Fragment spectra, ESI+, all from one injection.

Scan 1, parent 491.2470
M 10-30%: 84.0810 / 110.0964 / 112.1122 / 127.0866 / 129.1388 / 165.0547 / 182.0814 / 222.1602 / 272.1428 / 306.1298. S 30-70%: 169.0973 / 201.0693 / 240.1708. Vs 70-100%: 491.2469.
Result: By mass alone: 129.1388 C7H17N2+, 112.1122 C7H14N+, 110.0964 C7H12N+, 84.0810 C5H10N+. Commonly read as 84.0810 (lysine or pipecolate immonium), though other structures fit. Formula: undetermined. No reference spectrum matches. RT = 0.4 min

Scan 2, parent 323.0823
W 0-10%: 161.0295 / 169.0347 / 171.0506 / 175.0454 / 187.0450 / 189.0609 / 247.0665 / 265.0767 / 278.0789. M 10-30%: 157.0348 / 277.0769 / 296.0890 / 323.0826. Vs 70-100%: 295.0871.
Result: Losses from the precursor: CO to 295.0871, CH2O2 to 277.0769. Formula candidates: C9H15N4O9+ 0.12. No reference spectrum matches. RT = 0.3 min

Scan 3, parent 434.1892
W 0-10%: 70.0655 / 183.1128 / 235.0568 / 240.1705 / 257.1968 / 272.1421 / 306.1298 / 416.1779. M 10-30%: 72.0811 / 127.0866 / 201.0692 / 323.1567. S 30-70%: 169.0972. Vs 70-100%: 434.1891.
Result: Ion C17H32N5O4S2+, likely [M+H]+ of C17H31N5O4S2; structure open. Likely class: Carboxylic acids and derivatives. (p = 0.87). RT = 0.4 min.
Peak formulas, by exact mass: 434.1891 C17H32N5O4S2+ (precursor); 416.1779 C17H30N5O3S2+; 323.1567 C12H27N4O2S2+; 306.1298 C12H24N3O2S2+; 272.1421 C12H22N3O2S+; 257.1968 C12H25N4O2+; 240.1705 C12H22N3O2+; 183.1128 C9H15N2O2+; 169.0972 C8H13N2O2+; 127.0866 C6H11N2O+; 72.0811 C4H10N+; 70.0655 C4H8N+

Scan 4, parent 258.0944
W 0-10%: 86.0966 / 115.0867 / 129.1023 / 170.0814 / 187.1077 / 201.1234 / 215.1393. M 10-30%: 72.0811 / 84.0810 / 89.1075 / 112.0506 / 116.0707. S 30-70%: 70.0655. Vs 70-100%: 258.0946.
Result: Tentatively Methyl 2-acetamido-2-deoxy-glucopyranoside, COC1OC(CO)C(O)C(O)C1NC(C)=O or a related isomer (C9H17NO6, [M+Na]+). Another ion of the same compound would help confirm this. (p = 0.64). RT = 0.4 min.
Peak formulas, by exact mass: 258.0946 C9H17NNaO6+ (precursor); 170.0814 C8H12NO3+; 116.0707 C5H10NO2+; 86.0966 C5H12N+; 84.0810 C5H10N+; 72.0811 C4H10N+; 70.0655 C4H8N+

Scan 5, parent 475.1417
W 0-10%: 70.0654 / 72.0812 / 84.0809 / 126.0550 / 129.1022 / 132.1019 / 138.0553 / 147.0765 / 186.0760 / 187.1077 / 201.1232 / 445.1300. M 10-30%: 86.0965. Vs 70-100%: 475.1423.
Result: Losses from the precursor: CH2O to 445.1300. By mass alone: 147.0765 C5H11N2O3+, 138.0553 C7H8NO2+, 86.0965 C5H12N+, 84.0809 C5H10N+, 72.0812 C4H10N+, 70.0654 C4H8N+. Commonly read as 86.0965 (leucine or isoleucine immonium), 84.0809 (lysine or pipecolate immonium), 70.0654 (proline immonium), though other structures fit. Formula candidates: C15H27N2O15+ 0.14; C16H23N6O11+ 0.13. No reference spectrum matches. RT = 0.4 min

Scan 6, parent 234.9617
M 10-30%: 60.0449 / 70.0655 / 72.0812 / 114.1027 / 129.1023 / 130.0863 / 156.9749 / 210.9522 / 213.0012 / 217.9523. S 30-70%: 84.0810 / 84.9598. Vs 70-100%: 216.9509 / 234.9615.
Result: Reads as inorganic or metal-containing ion. A better scan would help confirm this. (p = 0.78). RT = 0.2 min

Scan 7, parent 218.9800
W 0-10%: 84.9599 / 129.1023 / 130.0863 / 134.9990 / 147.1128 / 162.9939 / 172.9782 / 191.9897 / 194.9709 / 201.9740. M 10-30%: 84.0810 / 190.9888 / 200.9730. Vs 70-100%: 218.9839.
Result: Reads as inorganic or metal-containing ion. A better scan would help confirm this. (p = 0.78). RT = 0.2 min

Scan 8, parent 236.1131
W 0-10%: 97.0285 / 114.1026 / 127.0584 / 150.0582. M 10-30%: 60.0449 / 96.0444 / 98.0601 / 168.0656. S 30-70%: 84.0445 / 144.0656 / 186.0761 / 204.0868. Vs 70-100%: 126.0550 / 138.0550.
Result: [M+H]+ of C9H17NO6; probably Methyl 2-acetamido-2-deoxy-glucopyranoside, COC1OC(CO)C(O)C(O)C1NC(C)=O or a near isomer. (p = 0.83). RT = 0.4 min.
Candidates for C9H17NO6 [M+H]+, with the chance of each: Methyl 2-acetamido-2-deoxy-glucopyranoside, COC1OC(CO)C(O)C(O)C1NC(C)=O, p=0.29; COC1OC(CO)C(O)C(NC(C)=O)C1O, p=0.04; COC1OC(C(O)CO)C(O)C1NC(C)=O, p=0.03; other, p=0.64
Peak formulas, by exact mass: 204.0868 C8H14NO5+; 186.0761 C8H12NO4+; 168.0656 C8H10NO3+; 144.0656 C6H10NO3+; 138.0550 C7H8NO2+; 126.0550 C6H8NO2+; 98.0601 C5H8NO+; 97.0285 C5H5O2+; 96.0444 C5H6NO+; 84.0445 C4H6NO+; 60.0449 C2H6NO+

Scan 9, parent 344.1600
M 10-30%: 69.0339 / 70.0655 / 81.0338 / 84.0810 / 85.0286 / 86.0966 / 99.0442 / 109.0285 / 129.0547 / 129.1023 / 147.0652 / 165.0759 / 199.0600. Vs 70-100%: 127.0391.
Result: By mass alone: 86.0966 C5H12N+, 85.0286 C4H5O2+, 84.0810 C5H10N+, 81.0338 C5H5O+, 70.0655 C4H8N+, 69.0339 C4H5O+. Commonly read as 70.0655 (proline immonium), though other structures fit. Formula candidates: C18H22N3O4+ 0.50. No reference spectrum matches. RT = 0.4 min

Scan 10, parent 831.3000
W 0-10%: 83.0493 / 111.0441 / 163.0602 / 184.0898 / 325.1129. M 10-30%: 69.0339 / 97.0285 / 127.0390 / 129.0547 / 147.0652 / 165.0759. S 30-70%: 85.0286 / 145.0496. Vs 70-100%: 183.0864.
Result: Ion C30H55O26+, likely [M+H]+ of C30H54O26; structure open. (p = 0.74). RT = 0.4 min.
Peak formulas, by exact mass: 325.1129 C12H21O10+; 183.0864 C6H15O6+; 165.0759 C6H13O5+; 163.0602 C6H11O5+; 147.0652 C6H11O4+; 145.0496 C6H9O4+; 129.0547 C6H9O3+; 127.0390 C6H7O3+; 111.0441 C6H7O2+; 97.0285 C5H5O2+; 85.0286 C4H5O2+; 83.0493 C5H7O+; 69.0339 C4H5O+

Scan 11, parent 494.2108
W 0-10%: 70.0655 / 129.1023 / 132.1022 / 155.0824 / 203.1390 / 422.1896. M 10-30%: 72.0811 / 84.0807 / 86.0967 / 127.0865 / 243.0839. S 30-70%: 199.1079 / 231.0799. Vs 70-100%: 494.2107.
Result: By mass alone: 132.1022 C6H14NO2+, 86.0967 C5H12N+, 84.0807 C5H10N+, 72.0811 C4H10N+, 70.0655 C4H8N+. Commonly read as 86.0967 (leucine or isoleucine immonium), 84.0807 (lysine or pipecolate immonium), 70.0655 (proline immonium), though other structures fit. Formula: undetermined. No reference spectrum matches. RT = 0.4 min

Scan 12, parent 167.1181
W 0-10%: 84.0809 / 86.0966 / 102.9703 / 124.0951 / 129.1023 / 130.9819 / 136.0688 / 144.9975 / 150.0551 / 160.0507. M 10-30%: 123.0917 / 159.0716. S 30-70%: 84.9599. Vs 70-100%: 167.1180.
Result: Tentative composition C9H15N2O+. RT = 0.4 min

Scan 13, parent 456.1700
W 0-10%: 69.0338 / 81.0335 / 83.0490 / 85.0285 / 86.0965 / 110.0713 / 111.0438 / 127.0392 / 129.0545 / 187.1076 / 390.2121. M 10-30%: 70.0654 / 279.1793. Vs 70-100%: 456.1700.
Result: Ion C17H31N5NaO4S2+, likely [M+Na]+ of C17H31N5O4S2; structure open. Another ion of the same compound would help confirm this. (p = 0.81). RT = 0.5 min.
Peak formulas, by exact mass: 456.1700 C17H31N5NaO4S2+ (precursor); 390.2121 C17H29N5NaO4+; 279.1793 C12H24N4NaO2+; 187.1076 C8H15N2O3+; 129.0545 C6H9O3+; 127.0392 C6H7O3+; 111.0438 C6H7O2+; 110.0713 C5H8N3+; 86.0965 C5H12N+; 85.0285 C4H5O2+; 83.0490 C5H7O+; 81.0335 C5H5O+; 70.0654 C4H8N+; 69.0338 C4H5O+

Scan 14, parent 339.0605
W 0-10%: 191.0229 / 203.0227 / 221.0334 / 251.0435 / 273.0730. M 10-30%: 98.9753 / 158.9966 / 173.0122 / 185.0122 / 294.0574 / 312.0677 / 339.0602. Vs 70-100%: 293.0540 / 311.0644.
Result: Reads as metal adduct ion. (p = 0.72). RT = 0.3 min

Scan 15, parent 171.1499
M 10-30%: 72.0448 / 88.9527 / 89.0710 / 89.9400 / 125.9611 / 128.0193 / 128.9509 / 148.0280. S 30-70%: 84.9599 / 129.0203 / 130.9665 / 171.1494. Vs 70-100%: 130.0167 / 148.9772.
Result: Tentative composition C9H19N2O+. A better scan would help confirm this. Some main peaks are unassigned, so the spectrum may be mixed. RT = 0.2 min

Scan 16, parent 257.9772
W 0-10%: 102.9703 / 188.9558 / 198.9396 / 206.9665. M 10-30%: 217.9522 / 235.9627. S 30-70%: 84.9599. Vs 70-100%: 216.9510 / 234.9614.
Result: Reads as inorganic or metal-containing ion. (p = 0.80). RT = 0.2 min

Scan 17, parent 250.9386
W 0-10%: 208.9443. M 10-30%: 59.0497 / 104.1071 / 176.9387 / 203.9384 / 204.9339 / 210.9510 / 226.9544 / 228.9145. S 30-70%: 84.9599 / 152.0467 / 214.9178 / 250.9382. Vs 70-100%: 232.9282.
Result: Reads as inorganic or metal-containing ion. (p = 0.80). RT = 0.2 min

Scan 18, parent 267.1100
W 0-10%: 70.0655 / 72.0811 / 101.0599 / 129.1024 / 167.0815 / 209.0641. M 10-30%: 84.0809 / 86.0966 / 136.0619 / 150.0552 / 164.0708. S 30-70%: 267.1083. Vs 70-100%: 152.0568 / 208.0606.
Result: Tentative composition C11H15N4O4+. This spectrum alone may not be enough to confirm it. (p = 0.58). RT = 0.4 min.
Candidates for C11H14N4O4 [M+H]+, with the chance of each: O=C1CCC(C(=O)NC(Cc2cnc[nH]2)C(=O)O)N1, p=0.34; other, p=0.66
Peak formulas, by exact mass: 267.1083 C11H15N4O4+ (precursor); 208.0606 C10H10NO4+; 167.0815 C8H11N2O2+; 164.0708 C9H10NO2+; 150.0552 C8H8NO2+; 101.0599 C5H9O2+; 86.0966 C5H12N+; 84.0809 C5H10N+; 72.0811 C4H10N+; 70.0655 C4H8N+

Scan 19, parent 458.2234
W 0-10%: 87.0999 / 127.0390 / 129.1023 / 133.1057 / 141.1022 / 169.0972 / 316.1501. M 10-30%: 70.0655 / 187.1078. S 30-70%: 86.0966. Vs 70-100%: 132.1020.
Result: By mass alone: 86.0966 C5H12N+, 70.0655 C4H8N+. Commonly read as 86.0966 (leucine or isoleucine immonium), 70.0655 (proline immonium), though other structures fit. Formula: undetermined. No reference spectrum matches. RT = 0.4 min

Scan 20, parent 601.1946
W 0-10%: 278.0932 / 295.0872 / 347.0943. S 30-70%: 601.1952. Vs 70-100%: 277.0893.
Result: Ion C21H38NaO18+, likely [M+Na]+ of C21H38O18; structure open. Likely class: Glycerolipids. (p = 0.81). RT = 0.3 min.
Peak formulas, by exact mass: 601.1952 C21H38NaO18+ (precursor); 347.0943 C12H20NaO10+; 277.0893 C9H18NaO8+

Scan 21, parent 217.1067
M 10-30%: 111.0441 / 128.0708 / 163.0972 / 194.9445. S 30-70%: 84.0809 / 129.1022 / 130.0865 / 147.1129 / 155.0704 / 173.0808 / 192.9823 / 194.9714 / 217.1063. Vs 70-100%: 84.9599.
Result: Tentative composition C9H14N4NaO+. A better scan would help confirm this. RT = 0.2 min

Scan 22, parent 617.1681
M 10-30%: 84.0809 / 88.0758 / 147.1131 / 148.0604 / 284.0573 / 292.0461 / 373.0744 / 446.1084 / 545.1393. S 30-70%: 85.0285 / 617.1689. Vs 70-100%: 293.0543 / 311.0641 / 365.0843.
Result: By mass alone: 147.1131 C6H15N2O2+, 88.0758 C4H10NO+, 85.0285 C4H5O2+, 84.0809 C5H10N+. Commonly read as 84.0809 (lysine or pipecolate immonium), though other structures fit. Formula: undetermined. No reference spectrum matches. RT = 0.3 min

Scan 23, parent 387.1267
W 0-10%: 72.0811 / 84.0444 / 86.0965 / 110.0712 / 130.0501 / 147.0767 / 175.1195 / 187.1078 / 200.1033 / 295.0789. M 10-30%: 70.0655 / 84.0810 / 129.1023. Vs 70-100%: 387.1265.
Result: By mass alone: 147.0767 C5H11N2O3+, 130.0501 C5H8NO3+, 110.0712 C5H8N3+, 86.0965 C5H12N+, 84.0810 C5H10N+, 84.0444 C4H6NO+, 72.0811 C4H10N+, 70.0655 C4H8N+. Commonly read as 110.0712 (histidine immonium), 86.0965 (leucine or isoleucine immonium), 84.0810 (lysine or pipecolate immonium), though other structures fit. Formula candidates: C13H19N6O8+ 0.10. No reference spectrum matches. RT = 0.4 min

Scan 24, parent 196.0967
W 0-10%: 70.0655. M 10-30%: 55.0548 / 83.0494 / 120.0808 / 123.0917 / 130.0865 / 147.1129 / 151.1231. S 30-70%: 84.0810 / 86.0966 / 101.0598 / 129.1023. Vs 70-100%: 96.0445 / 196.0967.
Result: Tentative composition C10H14NO3+. (p = 0.78). RT = 0.4 min.
Candidates for C10H14NO3 [M]+, with the chance of each: O=C(O)CCCC[n+]1cccc(O)c1 (in silico), p=0.15; other, p=0.85
Peak formulas, by exact mass: 196.0967 C10H14NO3+ (precursor); 130.0865 C6H12NO2+; 120.0808 C8H10N+; 101.0598 C5H9O2+; 96.0445 C5H6NO+; 84.0810 C5H10N+; 83.0494 C5H7O+; 70.0655 C4H8N+; 55.0548 C4H7+

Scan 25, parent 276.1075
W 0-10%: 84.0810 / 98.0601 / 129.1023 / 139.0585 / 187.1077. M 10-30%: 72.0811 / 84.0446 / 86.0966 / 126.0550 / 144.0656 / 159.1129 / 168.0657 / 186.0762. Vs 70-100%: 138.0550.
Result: [M+H-H2O]+ of C11H19NO8; best candidate, uncertain: N-Acetylmuramic Acid, CC(=O)NC1C(O)OC(CO)C(O)C1OC(C)C(=O)O. (p = 0.70). RT = 0.4 min.
Candidates, with the chance of each: N-Acetylmuramic Acid, CC(=O)NC1C(O)OC(CO)C(O)C1OC(C)C(=O)O as [M+H-H2O]+, p=0.70; CC(O)=NC1C2OCC(O2)C(O)C1OC(C)C(=O)O as [M+H]+, p=0.17; other, p=0.13
Peak formulas, by exact mass: 186.0762 C8H12NO4+; 168.0657 C8H10NO3+; 144.0656 C6H10NO3+; 138.0550 C7H8NO2+; 126.0550 C6H8NO2+; 98.0601 C5H8NO+; 86.0966 C5H12N+; 84.0810 C5H10N+; 84.0446 C4H6NO+; 72.0811 C4H10N+

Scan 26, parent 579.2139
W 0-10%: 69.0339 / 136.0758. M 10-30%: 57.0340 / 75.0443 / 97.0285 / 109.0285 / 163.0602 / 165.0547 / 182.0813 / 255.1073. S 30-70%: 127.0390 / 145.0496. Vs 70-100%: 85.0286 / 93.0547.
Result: Ion C21H39O18+, likely [M+H]+ of C21H38O18; structure open. (p = 0.88). RT = 0.4 min.
Peak formulas, by exact mass: 255.1073 C9H19O8+; 165.0547 C9H9O3+; 163.0602 C6H11O5+; 145.0496 C6H9O4+; 127.0390 C6H7O3+; 109.0285 C6H5O2+; 97.0285 C5H5O2+; 93.0547 C3H9O3+; 85.0286 C4H5O2+; 75.0443 C3H7O2+; 69.0339 C4H5O+; 57.0340 C3H5O+

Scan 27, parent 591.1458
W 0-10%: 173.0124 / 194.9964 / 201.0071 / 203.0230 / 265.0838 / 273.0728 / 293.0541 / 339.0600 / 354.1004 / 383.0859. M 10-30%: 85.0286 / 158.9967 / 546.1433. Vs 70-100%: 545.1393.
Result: Losses from the precursor: CH2O2 to 545.1393. By mass alone: 85.0286 C4H5O2+. Formula: undetermined. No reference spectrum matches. RT = 0.3 min

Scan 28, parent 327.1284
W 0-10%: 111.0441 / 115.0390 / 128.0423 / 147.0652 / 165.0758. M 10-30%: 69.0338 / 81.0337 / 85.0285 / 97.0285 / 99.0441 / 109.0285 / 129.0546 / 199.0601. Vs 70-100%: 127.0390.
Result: The ion is C12H23O10+. (p = 1.00). RT = 0.4 min.
Candidates for C12H24O11 [M+H-H2O]+, with the chance of each: maltitol, OCC(O)C(O)C(OC1OC(CO)C(O)C(O)C1O)C(O)CO, p=0.28; alpha-Galf-(1->2)-Gal-OH, OCC(O)C(O)C(O)C(CO)OC1OC(C(O)CO)C(O)C1O, p=0.03; other, p=0.69
Peak formulas, by exact mass: 199.0601 C9H11O5+; 165.0758 C6H13O5+; 147.0652 C6H11O4+; 129.0546 C6H9O3+; 127.0390 C6H7O3+; 115.0390 C5H7O3+; 111.0441 C6H7O2+; 109.0285 C6H5O2+; 99.0441 C5H7O2+; 97.0285 C5H5O2+; 85.0285 C4H5O2+; 81.0337 C5H5O+; 69.0338 C4H5O+

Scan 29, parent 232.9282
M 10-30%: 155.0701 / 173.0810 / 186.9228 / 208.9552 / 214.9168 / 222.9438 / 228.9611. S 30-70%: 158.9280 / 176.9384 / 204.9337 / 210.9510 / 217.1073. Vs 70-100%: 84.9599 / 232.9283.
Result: Reads as inorganic or metal-containing ion. (p = 0.80). RT = 0.2 min

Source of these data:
Source: Rattus norvegicus
Acquired on: Q Exactive
Preparation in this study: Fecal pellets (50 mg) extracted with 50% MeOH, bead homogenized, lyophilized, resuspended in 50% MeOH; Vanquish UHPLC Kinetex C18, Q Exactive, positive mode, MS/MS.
Sample: material: feces
Data set: ONR RatStudy
Keywords: Sleep Deprivation
Accession: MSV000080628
